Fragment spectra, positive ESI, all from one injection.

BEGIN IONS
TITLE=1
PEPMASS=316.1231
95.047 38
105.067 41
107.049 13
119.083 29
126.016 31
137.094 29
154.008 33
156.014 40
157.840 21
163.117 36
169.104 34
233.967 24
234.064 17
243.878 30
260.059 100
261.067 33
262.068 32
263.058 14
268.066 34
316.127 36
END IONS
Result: Composition C17H19ClN3O+; not identified further. This scan alone may not settle the call. Some main peaks are unassigned, so the spectrum may be mixed. RT = 1.9 min

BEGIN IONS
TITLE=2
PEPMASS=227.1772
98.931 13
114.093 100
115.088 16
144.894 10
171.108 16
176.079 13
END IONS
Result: Ion formula probably C12H23N2O2+. This scan alone may not settle the call. (p = 0.86). RT = 2.6 min.
Peak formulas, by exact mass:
- 114.093 = C6H12NO+
- 115.088 = C5H11N2O+

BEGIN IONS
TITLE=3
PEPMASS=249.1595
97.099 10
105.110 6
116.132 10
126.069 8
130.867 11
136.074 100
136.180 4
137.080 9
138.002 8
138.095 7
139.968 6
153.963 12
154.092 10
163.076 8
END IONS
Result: Composition C12H22N2NaO2+; not identified further. This scan alone may not settle the call. (p = 0.95). RT = 2.6 min

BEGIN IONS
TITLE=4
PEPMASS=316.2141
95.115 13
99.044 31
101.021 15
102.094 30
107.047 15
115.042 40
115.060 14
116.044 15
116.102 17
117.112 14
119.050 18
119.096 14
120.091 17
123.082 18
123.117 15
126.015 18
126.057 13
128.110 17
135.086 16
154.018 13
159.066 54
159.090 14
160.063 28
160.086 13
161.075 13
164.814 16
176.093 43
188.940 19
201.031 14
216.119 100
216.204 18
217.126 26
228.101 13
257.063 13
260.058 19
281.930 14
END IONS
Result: Ion formula probably C16H30NO5+. This scan alone may not settle the call. Some main peaks are unassigned, so the spectrum may be mixed. RT = 2.9 min

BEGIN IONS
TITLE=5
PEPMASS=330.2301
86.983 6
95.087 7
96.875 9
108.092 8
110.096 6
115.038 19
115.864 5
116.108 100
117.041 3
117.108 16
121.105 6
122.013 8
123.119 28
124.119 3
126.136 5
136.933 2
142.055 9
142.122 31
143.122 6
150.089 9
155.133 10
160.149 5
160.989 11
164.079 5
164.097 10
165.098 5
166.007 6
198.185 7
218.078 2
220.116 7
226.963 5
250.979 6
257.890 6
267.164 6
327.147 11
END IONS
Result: Likely formula C17H31NO5 ([M+H]+, ion C17H32NO5+). This scan alone may not settle the call. (p = 0.81). RT = 3.1 min.
Peak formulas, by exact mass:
- 110.096 = C7H12N+
- 115.038 = C5H7O3+
- 116.108 = C6H14NO+
- 142.122 = C8H16NO+
- 198.185 = C12H24NO+
- 220.116 = C9H18NO5+

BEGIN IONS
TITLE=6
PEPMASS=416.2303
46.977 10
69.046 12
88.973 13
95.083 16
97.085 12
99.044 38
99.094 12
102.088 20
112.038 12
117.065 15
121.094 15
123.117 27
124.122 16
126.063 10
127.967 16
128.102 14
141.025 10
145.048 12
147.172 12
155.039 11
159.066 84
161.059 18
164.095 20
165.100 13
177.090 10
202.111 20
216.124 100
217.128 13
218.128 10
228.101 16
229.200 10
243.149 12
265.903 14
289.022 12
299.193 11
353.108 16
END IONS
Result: Likely formula C20H33NO8 ([M+H]+, ion C20H34NO8+). This scan alone may not settle the call. (p = 0.88). RT = 3.1 min.
Chance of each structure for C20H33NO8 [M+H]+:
- COC(=O)CCC(=O)OCCN1C(C)(C)CC(OC(=O)CCC(=O)O)CC1(C)C (in silico) (14%)
- not listed (86%)
Peak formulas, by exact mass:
- 99.044 = C5H7O2+
- 112.038 = C5H6NO2+
- 123.117 = C9H15+
- 145.048 = C6H9O4+
- 159.066 = C7H11O4+
- 161.059 = C10H9O2+
- 177.090 = C11H13O2+
- 216.124 = C10H18NO4+
- 228.101 = C14H14NO2+

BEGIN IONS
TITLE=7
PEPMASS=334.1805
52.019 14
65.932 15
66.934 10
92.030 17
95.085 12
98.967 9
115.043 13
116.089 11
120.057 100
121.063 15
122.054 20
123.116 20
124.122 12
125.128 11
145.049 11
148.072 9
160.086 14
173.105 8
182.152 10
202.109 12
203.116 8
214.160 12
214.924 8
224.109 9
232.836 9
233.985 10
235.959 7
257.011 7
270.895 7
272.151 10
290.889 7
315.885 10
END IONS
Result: Tentatively Adiphenine, CCN(CC)CCOC(=O)C(c1ccccc1)c1ccccc1 or a related isomer (C20H25NO2, [M+Na]+). This ion alone may not settle the call. (p = 0.62). RT = 3.2 min.
Peak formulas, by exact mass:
- 52.019 = C3H2N+
- 95.085 = C7H11+
- 148.072 = C7H11NNaO+
- 214.160 = C15H20N+
- 224.109 = C15H14NO+

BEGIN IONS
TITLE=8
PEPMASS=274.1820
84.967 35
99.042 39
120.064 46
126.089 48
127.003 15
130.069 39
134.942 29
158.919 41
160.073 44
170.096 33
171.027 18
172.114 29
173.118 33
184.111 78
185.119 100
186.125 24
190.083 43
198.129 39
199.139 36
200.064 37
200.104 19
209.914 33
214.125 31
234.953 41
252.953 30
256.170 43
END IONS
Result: Ion formula probably C17H24NO2+. Some main peaks are unassigned, so the spectrum may be mixed. RT = 3.3 min

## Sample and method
MS platform: maXis
Study design: A library of known pharmacologically active compounds was pooled by plate row and analysed by LC-MS/MS to build reference spectra for a spectral library. Each run holds a pool of compounds from one library stock plate, with no biological comparison.
Sample: dose: 10 µM; extract: methanol; run type: standard
Study: NIH Pharmacologically Active Library
